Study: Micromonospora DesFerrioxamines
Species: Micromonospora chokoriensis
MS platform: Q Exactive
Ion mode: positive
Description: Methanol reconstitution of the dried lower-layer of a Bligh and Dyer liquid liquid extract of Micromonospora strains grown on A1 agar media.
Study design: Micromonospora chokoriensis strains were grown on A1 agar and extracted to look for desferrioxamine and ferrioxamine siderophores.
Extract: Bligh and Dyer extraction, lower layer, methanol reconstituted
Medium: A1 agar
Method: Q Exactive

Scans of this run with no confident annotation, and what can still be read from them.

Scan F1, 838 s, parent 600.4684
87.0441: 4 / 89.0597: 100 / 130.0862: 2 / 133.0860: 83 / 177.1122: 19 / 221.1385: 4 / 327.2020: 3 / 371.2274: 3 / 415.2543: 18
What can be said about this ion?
[M+NH4]+ of C30H62O10; probably Polidocanol, CCCCCCCCCCCCOCCOCCOCCOCCOCCOCCOCCOCCOCCO or a near isomer. Estimated probability 0.72.
Ranked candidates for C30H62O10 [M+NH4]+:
Polidocanol, CCCCCCCCCCCCOCCOCCOCCOCCOCCOCCOCCOCCOCCO 0.72
something else 0.28
Annotated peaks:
415.2543 = C18H39O10+
221.1385 = C10H21O5+
177.1122 = C8H17O4+
133.0860 = C6H13O3+
89.0597 = C4H9O2+
87.0441 = C4H7O2+

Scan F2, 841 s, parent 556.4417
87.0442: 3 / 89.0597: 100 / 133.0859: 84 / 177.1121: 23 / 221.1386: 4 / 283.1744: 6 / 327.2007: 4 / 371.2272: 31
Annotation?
[M+NH4]+ of C28H58O9; probably Octaethylene glycol monododecyl ether, CCCCCCCCCCCCOCCOCCOCCOCCOCCOCCOCCOCCO or a near isomer. Estimated probability 0.75.
Ranked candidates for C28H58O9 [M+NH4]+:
Octaethylene glycol monododecyl ether, CCCCCCCCCCCCOCCOCCOCCOCCOCCOCCOCCOCCO 0.75
something else 0.25
Annotated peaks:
371.2272 = C16H35O9+
283.1744 = C12H27O7+
221.1386 = C10H21O5+
177.1121 = C8H17O4+
133.0859 = C6H13O3+
89.0597 = C4H9O2+

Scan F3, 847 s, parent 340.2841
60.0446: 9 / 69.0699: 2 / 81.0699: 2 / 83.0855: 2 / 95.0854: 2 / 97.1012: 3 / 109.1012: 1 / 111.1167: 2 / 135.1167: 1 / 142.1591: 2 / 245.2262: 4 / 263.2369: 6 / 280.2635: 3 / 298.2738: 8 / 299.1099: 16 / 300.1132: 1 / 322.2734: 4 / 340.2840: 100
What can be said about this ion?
Tentative composition C20H38NO3+. Estimated probability 0.53.
Annotated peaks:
340.2840 = C20H38NO3+ (precursor)
322.2734 = C20H36NO2+ (H2O lost)
298.2738 = C18H36NO2+ (C2H2O lost)
280.2635 = C18H34NO+ (C2H4O2 lost)
263.2369 = C18H31O+ (C2H7NO2 lost)
245.2262 = C18H29+ (C2H9NO3 lost)
142.1591 = C9H20N+
135.1167 = C10H15+
111.1167 = C8H15+
109.1012 = C8H13+
97.1012 = C7H13+
95.0854 = C7H11+
83.0855 = C6H11+
81.0699 = C6H9+
69.0699 = C5H9+
60.0446 = C2H6NO+

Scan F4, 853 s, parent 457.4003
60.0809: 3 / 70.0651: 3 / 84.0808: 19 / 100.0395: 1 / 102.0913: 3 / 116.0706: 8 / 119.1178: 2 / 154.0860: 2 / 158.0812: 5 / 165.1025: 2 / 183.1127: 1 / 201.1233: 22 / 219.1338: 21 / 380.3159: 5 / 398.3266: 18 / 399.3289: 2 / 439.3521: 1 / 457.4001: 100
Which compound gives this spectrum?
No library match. Ranked ion formulas (unconfirmed): C26H53N2O4+ (score 0.35, explains 90%). Losses from the precursor: C3H9N to 398.3266. Small ions: 165.1025 C9H13N2O+, 158.0812 C7H12NO3+, 154.0860 C8H12NO2+, 119.1178 C5H15N2O+, 116.0706 C5H10NO2+, 102.0913 C5H12NO+, 100.0395 C4H6NO2+, 84.0808 C5H10N+, 70.0651 C4H8N+, 60.0809 C3H10N+. Commonly read as 84.0808 (lysine or pipecolate immonium), though other structures fit.

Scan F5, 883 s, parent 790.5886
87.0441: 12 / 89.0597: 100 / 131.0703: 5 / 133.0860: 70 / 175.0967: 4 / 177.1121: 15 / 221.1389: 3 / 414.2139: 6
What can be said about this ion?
Likely formula C39H80O14 ([M+NH4]+, ion C39H84NO14+). Estimated probability 0.75.
Ranked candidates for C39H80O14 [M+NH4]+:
CCCCCCCCCCCCCOCCOCCOCCOCCOCCOCCOCCOCCOCCOCCOCCOCCOCCO 0.30
CCCCCCCCCCCC(C)OCCOCCOCCOCCOCCOCCOCCOCCOCCOCCOCCOCCOCCO (in silico) 0.04
CC(C)CCCCCCCCCCOCCOCCOCCOCCOCCOCCOCCOCCOCCOCCOCCOCCOCCO 0.04
something else 0.62
Annotated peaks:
177.1121 = C8H17O4+
133.0860 = C6H13O3+
131.0703 = C6H11O3+
89.0597 = C4H9O2+
87.0441 = C4H7O2+

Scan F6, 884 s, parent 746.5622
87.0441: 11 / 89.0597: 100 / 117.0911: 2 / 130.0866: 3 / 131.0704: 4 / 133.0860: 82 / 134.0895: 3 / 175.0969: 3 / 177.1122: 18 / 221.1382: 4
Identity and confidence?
Tentative composition C37H80NO13+. Likely class: Organooxygen compounds. Estimated probability 0.66.
Ranked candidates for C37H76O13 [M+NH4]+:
CCCCCCCCCCCCCOCCOCCOCCOCCOCCOCCOCCOCCOCCOCCOCCOCCO 0.16
CCCCCCCCCCCC(C)OCCOCCOCCOCCOCCOCCOCCOCCOCCOCCOCCOCCO (in silico) 0.06
something else 0.78
Annotated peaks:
177.1122 = C8H17O4+
133.0860 = C6H13O3+
131.0704 = C6H11O3+
89.0597 = C4H9O2+
87.0441 = C4H7O2+

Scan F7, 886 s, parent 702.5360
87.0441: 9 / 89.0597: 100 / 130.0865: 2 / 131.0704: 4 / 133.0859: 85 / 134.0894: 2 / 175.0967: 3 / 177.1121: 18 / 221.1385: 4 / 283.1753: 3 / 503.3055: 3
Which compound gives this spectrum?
Tentative composition C35H76NO12+. Estimated probability 0.58.
Ranked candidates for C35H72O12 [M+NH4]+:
CCCCCCCCCCCCCOCCOCCOCCOCCOCCOCCOCCOCCOCCOCCOCCO 0.41
something else 0.59
Annotated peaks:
177.1121 = C8H17O4+
133.0859 = C6H13O3+
89.0597 = C4H9O2+
87.0441 = C4H7O2+

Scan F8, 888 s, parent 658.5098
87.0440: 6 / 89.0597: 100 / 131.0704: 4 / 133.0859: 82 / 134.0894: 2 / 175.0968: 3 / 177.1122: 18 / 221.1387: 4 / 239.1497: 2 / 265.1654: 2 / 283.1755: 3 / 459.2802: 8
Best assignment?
Likely formula C33H68O11 ([M+NH4]+, ion C33H72NO11+). Estimated probability 0.78.
Ranked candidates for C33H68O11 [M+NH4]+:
C13-Alcohol-10-ethoxylate, CCCCCCCCCCCCCOCCOCCOCCOCCOCCOCCOCCOCCOCCOCCO 0.23
CCCCCCCCCCCC(C)OCCOCCOCCOCCOCCOCCOCCOCCOCCOCCO 0.20
CC(C)CCCCCCCCCCOCCOCCOCCOCCOCCOCCOCCOCCOCCOCCO 0.05
something else 0.52
Annotated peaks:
459.2802 = C20H43O11+
177.1122 = C8H17O4+
133.0859 = C6H13O3+
89.0597 = C4H9O2+
87.0440 = C4H7O2+

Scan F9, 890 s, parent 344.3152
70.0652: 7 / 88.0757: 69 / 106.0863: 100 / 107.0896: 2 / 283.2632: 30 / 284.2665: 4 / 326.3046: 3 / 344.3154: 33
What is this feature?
[M+H]+ of C20H41NO3; probably N,N-bis(2-hydroxyethyl)hexadecanamide, CCCCCCCCCCCCCCCC(=O)N(CCO)CCO or a near isomer. Estimated probability 0.78.
Ranked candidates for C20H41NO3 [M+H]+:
N,N-bis(2-hydroxyethyl)hexadecanamide, CCCCCCCCCCCCCCCC(=O)N(CCO)CCO 0.78
something else 0.22
Annotated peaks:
344.3154 = C20H42NO3+ (precursor)
283.2632 = C18H35O2+ (C2H7NO lost)
106.0863 = C4H12NO2+
88.0757 = C4H10NO+
70.0652 = C4H8N+

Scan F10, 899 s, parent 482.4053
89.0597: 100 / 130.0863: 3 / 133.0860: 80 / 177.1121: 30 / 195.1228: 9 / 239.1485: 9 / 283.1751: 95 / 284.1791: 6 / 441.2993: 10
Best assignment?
Likely formula C25H52O7 ([M+NH4]+, ion C25H56NO7+). Estimated probability 0.88.
Ranked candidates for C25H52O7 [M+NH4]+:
CCCCCCCCCCCCCOCCOCCOCCOCCOCCOCCO 0.27
CCCCCCCCCCCC(C)OCCOCCOCCOCCOCCOCCO (in silico) 0.08
something else 0.65
Annotated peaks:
283.1751 = C12H27O7+
239.1485 = C10H23O6+
195.1228 = C8H19O5+

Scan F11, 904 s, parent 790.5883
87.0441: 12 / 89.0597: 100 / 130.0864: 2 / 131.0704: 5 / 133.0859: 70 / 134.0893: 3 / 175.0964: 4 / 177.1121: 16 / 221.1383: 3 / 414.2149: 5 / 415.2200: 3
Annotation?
Likely formula C39H80O14 ([M+NH4]+, ion C39H84NO14+). Likely class: Organooxygen compounds. Estimated probability 0.75.
Ranked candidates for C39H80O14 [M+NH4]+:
CCCCCCCCCCCCCOCCOCCOCCOCCOCCOCCOCCOCCOCCOCCOCCOCCOCCO 0.30
CCCCCCCCCCCC(C)OCCOCCOCCOCCOCCOCCOCCOCCOCCOCCOCCOCCOCCO (in silico) 0.04
CC(C)CCCCCCCCCCOCCOCCOCCOCCOCCOCCOCCOCCOCCOCCOCCOCCOCCO 0.04
something else 0.62
Annotated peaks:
177.1121 = C8H17O4+
133.0859 = C6H13O3+
131.0704 = C6H11O3+
89.0597 = C4H9O2+
87.0441 = C4H7O2+

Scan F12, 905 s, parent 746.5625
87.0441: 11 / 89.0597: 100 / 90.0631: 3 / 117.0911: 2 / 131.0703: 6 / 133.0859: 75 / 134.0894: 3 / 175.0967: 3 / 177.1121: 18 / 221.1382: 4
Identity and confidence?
Likely formula C37H76O13 ([M+NH4]+, ion C37H80NO13+). Likely class: Organooxygen compounds. Estimated probability 0.89.
Ranked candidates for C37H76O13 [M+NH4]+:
CCCCCCCCCCCCCOCCOCCOCCOCCOCCOCCOCCOCCOCCOCCOCCOCCO 0.46
CC(C)CCCCCCCCCCOCCOCCOCCOCCOCCOCCOCCOCCOCCOCCOCCOCCO 0.04
something else 0.50
Annotated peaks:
221.1382 = C10H21O5+
177.1121 = C8H17O4+
133.0859 = C6H13O3+
131.0703 = C6H11O3+
89.0597 = C4H9O2+
87.0441 = C4H7O2+

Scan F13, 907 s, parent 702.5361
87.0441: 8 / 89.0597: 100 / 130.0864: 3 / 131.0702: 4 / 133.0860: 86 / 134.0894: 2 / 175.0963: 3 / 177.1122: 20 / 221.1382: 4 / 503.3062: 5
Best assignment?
Tentative composition C35H76NO12+. Estimated probability 0.58.
Ranked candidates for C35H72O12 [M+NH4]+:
CCCCCCCCCCCCCOCCOCCOCCOCCOCCOCCOCCOCCOCCOCCOCCO 0.41
something else 0.59
Annotated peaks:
503.3062 = C22H47O12+
221.1382 = C10H21O5+
177.1122 = C8H17O4+
133.0860 = C6H13O3+
131.0702 = C6H11O3+
89.0597 = C4H9O2+
87.0441 = C4H7O2+

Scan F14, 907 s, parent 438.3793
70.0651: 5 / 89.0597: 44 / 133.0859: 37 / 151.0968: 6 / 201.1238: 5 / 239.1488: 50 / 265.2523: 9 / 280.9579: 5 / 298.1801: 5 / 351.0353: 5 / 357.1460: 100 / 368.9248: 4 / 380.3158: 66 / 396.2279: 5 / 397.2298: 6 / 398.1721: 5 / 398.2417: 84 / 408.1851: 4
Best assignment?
Tentative composition C23H52NO6+. The call may need more than this one scan.

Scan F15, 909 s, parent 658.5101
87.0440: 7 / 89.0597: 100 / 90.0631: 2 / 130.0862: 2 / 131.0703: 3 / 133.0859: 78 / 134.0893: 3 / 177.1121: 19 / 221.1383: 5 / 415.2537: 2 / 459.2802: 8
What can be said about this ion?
Likely formula C33H68O11 ([M+NH4]+, ion C33H72NO11+). Likely class: Organooxygen compounds. Estimated probability 0.78.
Ranked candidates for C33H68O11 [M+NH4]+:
C13-Alcohol-10-ethoxylate, CCCCCCCCCCCCCOCCOCCOCCOCCOCCOCCOCCOCCOCCOCCO 0.23
CCCCCCCCCCCC(C)OCCOCCOCCOCCOCCOCCOCCOCCOCCOCCO 0.20
CC(C)CCCCCCCCCCOCCOCCOCCOCCOCCOCCOCCOCCOCCOCCO 0.05
something else 0.52
Annotated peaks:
459.2802 = C20H43O11+
221.1383 = C10H21O5+
177.1121 = C8H17O4+
133.0859 = C6H13O3+
89.0597 = C4H9O2+
87.0440 = C4H7O2+
